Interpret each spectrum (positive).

MsmsSpectrum(id="F1", precursorCharge="1+", precMz=194.1176, m_z=[107.0488, 111.9683, 124.0504, 129.9790, 130.0170, 134.0960, 135.0442, 136.0753, 137.0835, 141.9704, 142.9780, 148.1122, 149.0709, 166.1229, 170.9732, 176.0716, 176.1070, 176.1427, 179.0801, 194.1174], I=[1, 3, 4, 1, 4, 2, 19, 2, 2, 2, 2, 5, 6, 1, 3, 3, 31, 1, 1, 100], ann=["", "", "", "", "", "C9H12N+ (loss of C2H4O2)", "C8H7O2+ (loss of C3H9N)", "C8H10NO+ (loss of C3H6O)", "", "", "", "C10H14N+ (loss of CH2O2)", "", "", "", "", "C11H14NO+ (loss of H2O)", "", "", "precursor"])
Annotation: C11H16NO2+; most likely C11H15NO2 as [M+H]+. No structure assigned. Retention time: 2.4 min.

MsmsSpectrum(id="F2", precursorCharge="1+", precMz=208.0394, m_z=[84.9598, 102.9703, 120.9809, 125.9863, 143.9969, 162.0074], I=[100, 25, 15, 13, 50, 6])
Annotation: Probably not a sample metabolite as such: calcium adduct ion, CaC7H10N3O2+. Retention time: 2.4 min.

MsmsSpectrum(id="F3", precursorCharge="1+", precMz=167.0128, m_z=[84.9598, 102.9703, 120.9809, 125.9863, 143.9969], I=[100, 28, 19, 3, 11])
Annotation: Reads as inorganic or metal-containing ion. Retention time: 2.4 min.

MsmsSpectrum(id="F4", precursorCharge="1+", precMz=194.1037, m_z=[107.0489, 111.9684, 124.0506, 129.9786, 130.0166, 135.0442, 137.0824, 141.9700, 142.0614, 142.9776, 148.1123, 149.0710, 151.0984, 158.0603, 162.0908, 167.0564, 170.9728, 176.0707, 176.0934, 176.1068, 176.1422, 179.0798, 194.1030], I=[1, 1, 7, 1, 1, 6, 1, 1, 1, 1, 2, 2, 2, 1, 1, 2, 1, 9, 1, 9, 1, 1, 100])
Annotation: Ion formula C8H12N5O+; adduct and structure open. This scan alone may not settle the call. Retention time: 2.4 min.

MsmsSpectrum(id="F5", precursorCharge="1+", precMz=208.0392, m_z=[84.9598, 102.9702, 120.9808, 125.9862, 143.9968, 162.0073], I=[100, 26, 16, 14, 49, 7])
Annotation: Probably not a sample metabolite as such: calcium adduct ion, CaC7H10N3O2+. Retention time: 2.5 min.

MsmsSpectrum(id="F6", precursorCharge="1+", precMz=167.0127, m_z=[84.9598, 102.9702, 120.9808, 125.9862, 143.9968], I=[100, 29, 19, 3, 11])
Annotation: Reads as inorganic or metal-containing ion. Retention time: 2.5 min.

MsmsSpectrum(id="F7", precursorCharge="1+", precMz=284.2065, m_z=[89.0598, 133.0859, 151.0968, 177.1132, 180.1137, 181.0978, 206.0936, 221.1296, 222.1360, 239.1496, 266.1484, 266.1761, 267.1354], I=[59, 60, 5, 10, 17, 4, 5, 4, 8, 100, 4, 21, 7], ann=["C4H9O2+", "C6H13O3+", "C6H15O4+", "", "C11H16O2+•", "", "", "", "", "C10H23O6+ (loss of C2H7N)", "", "", ""])
Annotation: Tentatively 3,6,9,12,15-Pentaoxaheptadecan-1-ol, CCOCCOCCOCCOCCOCCO (C12H26O6, [M+NH4]+). Class: Organooxygen compounds. Retention time: 2.5 min.
Chance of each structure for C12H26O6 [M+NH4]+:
- 0.52 3,6,9,12,15-Pentaoxaheptadecan-1-ol, CCOCCOCCOCCOCCOCCO
- 0.48 none of these

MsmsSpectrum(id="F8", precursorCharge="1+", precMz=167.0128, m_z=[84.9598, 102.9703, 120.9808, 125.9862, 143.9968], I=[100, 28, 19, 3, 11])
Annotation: Reads as inorganic or metal-containing ion. Retention time: 2.6 min.

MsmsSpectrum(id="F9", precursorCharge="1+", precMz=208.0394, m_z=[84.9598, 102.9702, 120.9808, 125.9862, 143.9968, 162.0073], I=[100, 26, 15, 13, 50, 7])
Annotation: Probably not a sample metabolite as such: calcium adduct ion, CaC7H10N3O2+. Retention time: 2.6 min.

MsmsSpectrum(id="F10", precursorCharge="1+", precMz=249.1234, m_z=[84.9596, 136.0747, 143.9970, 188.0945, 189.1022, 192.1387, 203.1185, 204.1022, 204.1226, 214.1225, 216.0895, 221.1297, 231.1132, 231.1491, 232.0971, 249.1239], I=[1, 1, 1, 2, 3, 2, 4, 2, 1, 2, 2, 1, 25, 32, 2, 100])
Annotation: Ion formula C13H17N2O3+; adduct and structure open. Retention time: 2.6 min.

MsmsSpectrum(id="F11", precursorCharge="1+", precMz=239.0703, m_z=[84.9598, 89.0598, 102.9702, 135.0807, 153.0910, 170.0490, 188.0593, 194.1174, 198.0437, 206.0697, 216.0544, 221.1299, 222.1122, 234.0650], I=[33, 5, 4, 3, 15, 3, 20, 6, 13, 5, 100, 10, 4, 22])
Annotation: Probably not a sample metabolite as such: calcium adduct ion, CaC9H15N2O3+. Retention time: 2.6 min.

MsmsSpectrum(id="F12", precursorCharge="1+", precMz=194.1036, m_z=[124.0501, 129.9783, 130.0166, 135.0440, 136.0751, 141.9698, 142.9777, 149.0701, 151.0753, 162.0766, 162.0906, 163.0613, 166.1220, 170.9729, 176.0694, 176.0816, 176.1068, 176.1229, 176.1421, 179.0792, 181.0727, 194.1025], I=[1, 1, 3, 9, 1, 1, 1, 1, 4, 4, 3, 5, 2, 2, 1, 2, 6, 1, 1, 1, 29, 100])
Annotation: Tentative composition C8H12N5O+. This spectrum alone may not be enough to confirm it. Retention time: 2.7 min.

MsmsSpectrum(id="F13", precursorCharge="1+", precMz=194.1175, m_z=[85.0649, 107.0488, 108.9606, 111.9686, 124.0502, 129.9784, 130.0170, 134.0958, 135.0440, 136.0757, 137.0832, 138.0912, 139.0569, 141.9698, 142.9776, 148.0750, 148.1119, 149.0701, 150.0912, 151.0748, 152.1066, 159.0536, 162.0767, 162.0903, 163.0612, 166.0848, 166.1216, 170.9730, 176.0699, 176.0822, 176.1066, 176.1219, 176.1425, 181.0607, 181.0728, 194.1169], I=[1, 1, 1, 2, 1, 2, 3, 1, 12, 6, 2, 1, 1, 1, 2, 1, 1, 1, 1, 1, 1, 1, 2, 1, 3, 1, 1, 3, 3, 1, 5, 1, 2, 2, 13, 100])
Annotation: Ion formula C11H16NO2+; adduct and structure open. Retention time: 2.7 min.

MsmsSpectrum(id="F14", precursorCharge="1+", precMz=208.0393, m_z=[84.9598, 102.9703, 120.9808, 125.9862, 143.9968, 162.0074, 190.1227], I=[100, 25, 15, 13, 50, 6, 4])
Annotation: Probably not a sample metabolite as such: calcium adduct ion, CaC7H10N3O2+. Retention time: 2.7 min.

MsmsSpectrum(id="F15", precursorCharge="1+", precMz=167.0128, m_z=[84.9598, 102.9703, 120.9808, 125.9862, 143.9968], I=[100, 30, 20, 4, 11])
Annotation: Reads as inorganic or metal-containing ion. Retention time: 2.8 min.

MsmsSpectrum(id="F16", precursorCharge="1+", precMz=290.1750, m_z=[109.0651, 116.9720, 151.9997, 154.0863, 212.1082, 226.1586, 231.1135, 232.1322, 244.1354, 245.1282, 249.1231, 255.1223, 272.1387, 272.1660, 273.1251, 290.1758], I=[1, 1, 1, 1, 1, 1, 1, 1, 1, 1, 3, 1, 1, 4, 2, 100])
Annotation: Tentative composition C17H24NO3+. This scan alone may not settle the call. Retention time: 2.8 min.

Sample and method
Source given for the study: environmental samples
Acquired on: Q Exactive
Method: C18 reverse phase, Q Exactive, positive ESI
Extract: solid phase extraction (PPL), methanol
Material: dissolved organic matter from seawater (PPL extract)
Data set: Lab ETNP 2017 and 2018
